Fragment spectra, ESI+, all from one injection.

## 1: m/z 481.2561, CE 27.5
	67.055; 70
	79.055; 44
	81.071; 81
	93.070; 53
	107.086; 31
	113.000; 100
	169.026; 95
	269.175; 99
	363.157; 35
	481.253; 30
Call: Tentative formulas, best first: C22H42O9P+ 0.73; C27H38NaO6+ 0.26. If right, neutral C22H41O9P, [M+H]+. Under C22H42O9P+: fragment formulas: 363.157 C16H28O7P+, 269.175 C15H25O4+, 169.026 C4H10O5P+, 113.000 CH6O4P+, 107.086 C8H11+, 93.070 C7H9+, 81.071 C6H9+, 79.055 C6H7+, 67.055 C5H7+. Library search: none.

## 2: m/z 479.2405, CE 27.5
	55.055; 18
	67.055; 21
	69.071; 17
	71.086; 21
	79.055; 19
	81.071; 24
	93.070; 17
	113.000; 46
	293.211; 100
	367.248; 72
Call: Small ions: 93.070 C7H9+, 81.071 C6H9+, 79.055 C6H7+, 69.071 C5H9+. Formula: undetermined. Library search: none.

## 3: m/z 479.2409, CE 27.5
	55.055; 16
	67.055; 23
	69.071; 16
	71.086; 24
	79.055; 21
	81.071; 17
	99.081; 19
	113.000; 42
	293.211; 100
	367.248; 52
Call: Small ions: 99.081 C6H11O+, 81.071 C6H9+, 79.055 C6H7+. Formula: undetermined. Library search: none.

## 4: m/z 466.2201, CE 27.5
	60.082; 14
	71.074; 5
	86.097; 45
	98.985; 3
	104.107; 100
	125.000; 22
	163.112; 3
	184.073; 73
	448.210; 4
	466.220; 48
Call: Best ion formula, uncertain: C20H37NO9P+.
Fragment ions: 466.220: C20H37NO9P+ (precursor); 448.210: C20H35NO8P+ (loss of H2O); 184.073: C5H15NO4P+; 125.000: C2H6O4P+; 104.107: C5H14NO+; 86.097: C5H12N+; 60.082: C3H10N+

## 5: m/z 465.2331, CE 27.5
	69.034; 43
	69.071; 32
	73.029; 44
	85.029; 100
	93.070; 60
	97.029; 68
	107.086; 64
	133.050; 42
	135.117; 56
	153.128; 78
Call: Ion C21H37O11+, likely [M+H]+ of C21H36O11; structure open.
Fragment ions: 153.128: C10H17O+; 135.117: C10H15+; 133.050: C5H9O4+; 107.086: C8H11+; 97.029: C5H5O2+; 93.070: C7H9+; 85.029: C4H5O2+; 73.029: C3H5O2+; 69.071: C5H9+; 69.034: C4H5O+

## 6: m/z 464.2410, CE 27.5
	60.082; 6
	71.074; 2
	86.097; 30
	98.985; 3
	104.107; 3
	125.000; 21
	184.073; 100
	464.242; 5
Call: Tentative formulas, best first: C21H39NO8P+ 0.86; C26H35NNaO5+ 0.10. If right, neutral C21H38NO8P, [M+H]+. Under C21H39NO8P+: peaks explained: 184.073 C5H15NO4P+, 125.000 C2H6O4P+, 86.097 C5H12N+, 60.082 C3H10N+. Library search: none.

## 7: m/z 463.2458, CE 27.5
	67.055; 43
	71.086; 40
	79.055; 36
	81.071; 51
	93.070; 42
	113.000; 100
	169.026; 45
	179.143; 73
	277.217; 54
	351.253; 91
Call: Tentative formulas, best first: C22H40O8P+ 0.86. If right, neutral C22H39O8P, [M+H]+. Under C22H40O8P+: peaks explained: 351.253 C21H35O4+, 277.217 C18H29O2+, 179.143 C12H19O+, 169.026 C4H10O5P+, 113.000 CH6O4P+, 93.070 C7H9+, 81.071 C6H9+, 79.055 C6H7+, 71.086 C5H11+, 67.055 C5H7+. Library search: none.

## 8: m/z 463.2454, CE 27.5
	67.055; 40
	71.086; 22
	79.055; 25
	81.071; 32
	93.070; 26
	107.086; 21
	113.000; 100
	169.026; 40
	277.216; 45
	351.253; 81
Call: Tentative formulas, best first: C22H40O8P+ 0.82; C27H36NaO5+ 0.11. If right, neutral C22H39O8P, [M+H]+. Under C22H40O8P+: main product ions: 351.253 C21H35O4+, 277.216 C18H29O2+, 169.026 C4H10O5P+, 113.000 CH6O4P+, 107.086 C8H11+, 93.070 C7H9+, 81.071 C6H9+, 79.055 C6H7+, 71.086 C5H11+, 67.055 C5H7+. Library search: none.

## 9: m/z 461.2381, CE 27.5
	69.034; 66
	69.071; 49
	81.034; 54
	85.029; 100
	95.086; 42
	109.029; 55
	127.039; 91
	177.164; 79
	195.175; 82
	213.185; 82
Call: Ion C22H37O10+, likely [M+H]+ of C22H36O10; structure open.
Fragment ions: 213.185: C13H25O2+; 195.175: C13H23O+; 177.164: C13H21+; 127.039: C6H7O3+; 109.029: C6H5O2+; 95.086: C7H11+; 85.029: C4H5O2+; 81.034: C5H5O+; 69.071: C5H9+; 69.034: C4H5O+

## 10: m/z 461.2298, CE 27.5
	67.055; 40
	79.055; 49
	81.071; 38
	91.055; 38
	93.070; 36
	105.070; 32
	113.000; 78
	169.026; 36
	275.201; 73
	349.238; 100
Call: Tentative formulas, best first: C22H38O8P+ 0.61; C27H34NaO5+ 0.08. If right, neutral C22H37O8P, [M+H]+. Under C22H38O8P+: main product ions: 349.238 C21H33O4+, 275.201 C18H27O2+, 169.026 C4H10O5P+, 113.000 CH6O4P+, 105.070 C8H9+, 93.070 C7H9+, 91.055 C7H7+, 81.071 C6H9+, 79.055 C6H7+, 67.055 C5H7+. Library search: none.

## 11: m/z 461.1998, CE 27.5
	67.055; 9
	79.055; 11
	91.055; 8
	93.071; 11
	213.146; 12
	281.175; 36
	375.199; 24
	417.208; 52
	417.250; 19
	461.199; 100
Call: Small ions: 93.071 C7H9+, 91.055 C7H7+, 79.055 C6H7+. Formula: undetermined. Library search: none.

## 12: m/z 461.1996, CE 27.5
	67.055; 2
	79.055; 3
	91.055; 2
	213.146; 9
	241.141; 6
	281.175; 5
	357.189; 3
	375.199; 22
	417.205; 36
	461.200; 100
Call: Best ion formula, uncertain: C19H34NaO11+.
Fragment ions: 461.200: C19H34NaO11+ (precursor); 375.199: C16H32NaO8+ (loss of C3H2O3); 357.189: C16H30NaO7+ (loss of C3H4O4); 281.175: C16H25O4+ (loss of C3H9NaO7); 241.141: C11H22NaO4+; 213.146: C10H22NaO3+; 91.055: C7H7+; 79.055: C6H7+; 67.055: C5H7+

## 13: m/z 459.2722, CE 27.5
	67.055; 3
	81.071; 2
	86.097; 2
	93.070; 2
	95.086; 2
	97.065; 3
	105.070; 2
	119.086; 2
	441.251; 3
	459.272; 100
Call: Small ions: 119.086 C9H11+, 105.070 C8H9+, 97.065 C6H9O+, 95.086 C7H11+, 93.070 C7H9+, 86.097 C5H12N+, 81.071 C6H9+, 67.055 C5H7+. Formula: undetermined. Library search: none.

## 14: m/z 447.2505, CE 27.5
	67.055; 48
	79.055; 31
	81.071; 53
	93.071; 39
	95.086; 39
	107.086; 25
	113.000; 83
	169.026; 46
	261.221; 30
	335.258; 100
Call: Best ion formula, uncertain: C22H40O7P+.
Candidates for C22H39O7P [M+H]+, with the chance of each: CCC=CCC=CCC=CCCCCCCCC(=O)OCC(O)COP(=O)(O)OC (in silico): 17%; other: 83%
Fragment ions: 335.258: C21H35O3+ (loss of CH5O4P); 261.221: C18H29O+ (loss of C4H11O6P); 169.026: C4H10O5P+; 113.000: CH6O4P+; 107.086: C8H11+; 95.086: C7H11+; 93.071: C7H9+; 81.071: C6H9+; 79.055: C6H7+; 67.055: C5H7+

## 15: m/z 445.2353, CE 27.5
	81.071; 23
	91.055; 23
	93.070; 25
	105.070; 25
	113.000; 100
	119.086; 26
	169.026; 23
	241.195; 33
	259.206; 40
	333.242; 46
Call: Ion C22H38O7P+, likely [M+H]+ of C22H37O7P; structure open.
Candidates for C22H37O7P [M+H]+, with the chance of each: CCC=CCC=CCC=CCC=CCCCCC(=O)OCC(O)COP(=O)(O)OC (in silico): 8%; CCC=CCC=CCC=CCC=CCCCCC(=O)OC(CO)COP(=O)(O)OC (in silico): 3%; other: 89%
Fragment ions: 333.242: C21H33O3+ (loss of CH5O4P); 259.206: C18H27O+ (loss of C4H11O6P); 241.195: C18H25+; 169.026: C4H10O5P+; 119.086: C9H11+; 113.000: CH6O4P+; 105.070: C8H9+; 93.070: C7H9+; 91.055: C7H7+; 81.071: C6H9+

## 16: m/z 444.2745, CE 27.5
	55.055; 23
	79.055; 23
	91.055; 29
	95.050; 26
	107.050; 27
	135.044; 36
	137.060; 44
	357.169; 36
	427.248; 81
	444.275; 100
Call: Best ion formula, uncertain: C26H38NO5+.
Fragment ions: 444.275: C26H38NO5+ (precursor); 427.248: C26H35O5+ (loss of NH3); 137.060: C8H9O2+; 135.044: C8H7O2+; 107.050: C7H7O+; 95.050: C6H7O+; 91.055: C7H7+; 79.055: C6H7+; 55.055: C4H7+

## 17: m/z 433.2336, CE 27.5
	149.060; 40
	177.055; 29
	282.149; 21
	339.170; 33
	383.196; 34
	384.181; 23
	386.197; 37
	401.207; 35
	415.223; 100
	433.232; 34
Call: Best ion formula, uncertain: C23H33N2O6+.
Fragment ions: 433.232: C23H33N2O6+ (precursor); 401.207: C22H29N2O5+ (loss of CH4O); 386.197: C22H28NO5+ (loss of CH5NO); 384.181: C22H26NO5+ (loss of CH7NO); 339.170: C17H25NO6+•; 282.149: C18H20NO2+ (loss of C5H13NO4); 177.055: C10H9O3+; 149.060: C9H9O2+

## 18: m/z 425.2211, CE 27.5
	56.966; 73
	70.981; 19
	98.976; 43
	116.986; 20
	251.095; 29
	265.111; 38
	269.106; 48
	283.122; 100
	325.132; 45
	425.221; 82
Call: Formula: undetermined. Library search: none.

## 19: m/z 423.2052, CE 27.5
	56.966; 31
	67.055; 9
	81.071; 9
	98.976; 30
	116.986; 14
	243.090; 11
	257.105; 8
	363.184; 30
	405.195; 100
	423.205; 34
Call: Neutral losses: H2O to 405.195, C2H4O2 to 363.184. Formula: undetermined. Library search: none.

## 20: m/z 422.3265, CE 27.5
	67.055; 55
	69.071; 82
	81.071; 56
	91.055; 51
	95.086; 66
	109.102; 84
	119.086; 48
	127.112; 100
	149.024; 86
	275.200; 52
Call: Ion C25H44NO4+, likely [M+NH4]+ of C25H40O4; structure open.
Fragment ions: 149.024: C8H5O3+; 127.112: C8H15O+; 119.086: C9H11+; 109.102: C8H13+; 95.086: C7H11+; 91.055: C7H7+; 81.071: C6H9+; 69.071: C5H9+; 67.055: C5H7+

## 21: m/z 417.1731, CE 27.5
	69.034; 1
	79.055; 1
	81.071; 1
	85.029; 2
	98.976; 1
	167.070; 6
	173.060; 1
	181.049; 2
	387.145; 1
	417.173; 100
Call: Small ions: 85.029 C4H5O2+, 81.071 C6H9+, 79.055 C6H7+, 69.034 C4H5O+. Formula: undetermined. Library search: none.

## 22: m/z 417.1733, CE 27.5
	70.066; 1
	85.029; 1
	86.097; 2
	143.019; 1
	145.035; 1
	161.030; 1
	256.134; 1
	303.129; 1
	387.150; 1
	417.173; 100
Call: Small ions: 86.097 C5H12N+, 85.029 C4H5O2+, 70.066 C4H8N+. Formula: undetermined. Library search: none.

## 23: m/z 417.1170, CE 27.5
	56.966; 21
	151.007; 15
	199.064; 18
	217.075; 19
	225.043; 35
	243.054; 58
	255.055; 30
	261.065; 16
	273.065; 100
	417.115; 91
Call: Formula: undetermined. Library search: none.

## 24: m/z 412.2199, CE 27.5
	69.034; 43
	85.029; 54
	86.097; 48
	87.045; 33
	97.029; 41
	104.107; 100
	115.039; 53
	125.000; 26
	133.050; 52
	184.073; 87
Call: Small ions: 115.039 C5H7O3+, 104.107 C5H14NO+, 97.029 C5H5O2+, 87.045 C4H7O2+, 86.097 C5H12N+, 85.029 C4H5O2+. Formula: undetermined. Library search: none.

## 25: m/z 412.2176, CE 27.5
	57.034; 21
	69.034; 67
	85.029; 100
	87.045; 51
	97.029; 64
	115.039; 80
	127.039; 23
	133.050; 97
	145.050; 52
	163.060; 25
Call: [M+NH4]+ of C17H30O10; a weak lead is CC(C)=CCCOC1OC(COC2OCC(O)(CO)C2O)C(O)C(O)C1O or something close to it. Class: Fatty Acyls.
Fragment ions: 163.060: C6H11O5+; 145.050: C6H9O4+; 133.050: C5H9O4+; 127.039: C6H7O3+; 115.039: C5H7O3+; 97.029: C5H5O2+; 87.045: C4H7O2+; 85.029: C4H5O2+; 69.034: C4H5O+; 57.034: C3H5O+

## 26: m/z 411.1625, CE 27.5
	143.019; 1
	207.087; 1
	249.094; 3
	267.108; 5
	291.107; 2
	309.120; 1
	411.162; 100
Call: Tentative formulas, best first: C18H28NaO9+ 0.65. If right, neutral C18H28O9, [M+Na]+. Under C18H28NaO9+: assigned ions: 309.120 C12H21O9+, 291.107 C10H20NaO8+, 267.108 C10H19O8+, 249.094 C8H18NaO7+, 207.087 C8H15O6+, 143.019 C2H7O7+. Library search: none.

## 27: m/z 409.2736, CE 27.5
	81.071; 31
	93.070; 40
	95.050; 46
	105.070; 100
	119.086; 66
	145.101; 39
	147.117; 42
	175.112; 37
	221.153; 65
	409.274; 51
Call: Ion C27H37O3+, likely [M+H]+ of C27H36O3; structure open.
Candidates for C27H36O3 [M+H]+, with the chance of each: Apo-10'-violaxanthal, CC(C=CC=O)=CC=CC=C(C)C=CC=C(C)C=CC12OC1(C)CC(O)CC2(C)C: 23%; CC(C=CC=O)=CC=CC=C(C)C=CC=C(C)C1C=C2C(C)(C)CC(O)CC2(C)O1 (in silico): 5%; CC(=O)CCCC(C)(C)C(=O)C=CC(C)=CC=CC(C)=CC=CC=C(C)C=CC=O: 3%; other: 69%
Fragment ions: 409.274: C27H37O3+ (precursor); 221.153: C14H21O2+ (loss of C13H16O); 175.112: C12H15O+; 147.117: C11H15+; 145.101: C11H13+; 119.086: C9H11+; 105.070: C8H9+; 95.050: C6H7O+; 93.070: C7H9+; 81.071: C6H9+

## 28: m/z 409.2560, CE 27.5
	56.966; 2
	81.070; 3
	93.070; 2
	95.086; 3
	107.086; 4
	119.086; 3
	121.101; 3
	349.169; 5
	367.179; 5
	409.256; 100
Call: Small ions: 121.101 C9H13+, 119.086 C9H11+, 107.086 C8H11+, 95.086 C7H11+, 93.070 C7H9+, 81.070 C6H9+. Formula: undetermined. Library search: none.

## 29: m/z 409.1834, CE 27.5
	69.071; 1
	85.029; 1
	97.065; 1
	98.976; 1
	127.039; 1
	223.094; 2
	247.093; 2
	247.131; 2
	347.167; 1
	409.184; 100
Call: Best ion formula, uncertain: C19H30NaO8+.
Candidates for C19H30O8 [M+Na]+, with the chance of each: CC(=O)C=C(O)C1=C(C)CC(OC2OC(CO)C(O)C(O)C2O)CC1(C)C: 11%; CC1=C(O)C(=O)CC(C)(C)C1C=CC(C)OC1OC(CO)C(O)C(O)C1O: 7%; CC(=O)CCC1C(C)=CC(=O)CC1(C)COC1OC(CO)C(O)C(O)C1O: 3%; other: 79%
Fragment ions: 409.184: C19H30NaO8+ (precursor); 247.131: C13H20NaO3+ (loss of C6H10O5); 223.094: C10H16NaO4+ (loss of C9H14O4); 127.039: C6H7O3+; 97.065: C6H9O+; 85.029: C4H5O2+; 69.071: C5H9+

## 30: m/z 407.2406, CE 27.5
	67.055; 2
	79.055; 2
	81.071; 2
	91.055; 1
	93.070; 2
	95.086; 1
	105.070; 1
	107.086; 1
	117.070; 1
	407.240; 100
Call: Small ions: 117.070 C9H9+, 107.086 C8H11+, 105.070 C8H9+, 95.086 C7H11+, 93.070 C7H9+, 91.055 C7H7+, 79.055 C6H7+, 67.055 C5H7+. Formula: undetermined. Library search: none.

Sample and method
Organism listed for the study: Boehmeria nivea
Instrument: Q Exactive
Data set: Reference metabolome of Boehmeria nivea, several tissues, redundant spectra removed
